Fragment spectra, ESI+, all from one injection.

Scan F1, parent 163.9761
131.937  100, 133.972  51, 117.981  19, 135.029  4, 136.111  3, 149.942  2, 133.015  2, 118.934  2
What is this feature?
Likely inorganic or metal-containing ion. Retention 17.4 min.

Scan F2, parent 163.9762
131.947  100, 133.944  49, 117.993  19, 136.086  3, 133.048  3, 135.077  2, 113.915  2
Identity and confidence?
Likely inorganic or metal-containing ion. Retention 17.4 min.

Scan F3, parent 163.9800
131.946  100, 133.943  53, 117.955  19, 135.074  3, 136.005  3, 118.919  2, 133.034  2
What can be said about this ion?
Likely inorganic or metal-containing ion. Retention 17.4 min.

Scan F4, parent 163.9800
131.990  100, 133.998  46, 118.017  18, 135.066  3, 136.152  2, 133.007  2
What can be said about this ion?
Likely chromium adduct ion: CrC5H6NO2+. This scan alone may not settle the call. Retention 17.4 min.

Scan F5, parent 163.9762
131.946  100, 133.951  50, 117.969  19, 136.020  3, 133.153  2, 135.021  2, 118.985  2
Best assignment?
Likely inorganic or metal-containing ion. This scan alone may not settle the call. Retention 17.5 min.

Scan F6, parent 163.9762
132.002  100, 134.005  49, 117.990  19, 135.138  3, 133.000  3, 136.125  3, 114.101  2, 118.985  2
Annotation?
Likely inorganic or metal-containing ion. This scan alone may not settle the call. Retention 17.5 min.

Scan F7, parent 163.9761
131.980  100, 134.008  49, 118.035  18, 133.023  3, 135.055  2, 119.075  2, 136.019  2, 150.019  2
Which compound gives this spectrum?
Likely nickel adduct ion: NiC7H6O+. This scan alone may not settle the call. Retention 17.5 min.

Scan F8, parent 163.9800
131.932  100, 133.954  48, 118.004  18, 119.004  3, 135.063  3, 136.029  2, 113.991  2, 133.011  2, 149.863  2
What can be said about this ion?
Likely inorganic or metal-containing ion. This scan alone may not settle the call. Retention 17.5 min.

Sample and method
Organism or sample type: Homo sapiens
Instrument: LTQ Orbitrap Velos (Thermo Scientific)
Preparation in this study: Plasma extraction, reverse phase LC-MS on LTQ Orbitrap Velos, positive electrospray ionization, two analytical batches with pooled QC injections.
Run details: material: maternal plasma
Dataset: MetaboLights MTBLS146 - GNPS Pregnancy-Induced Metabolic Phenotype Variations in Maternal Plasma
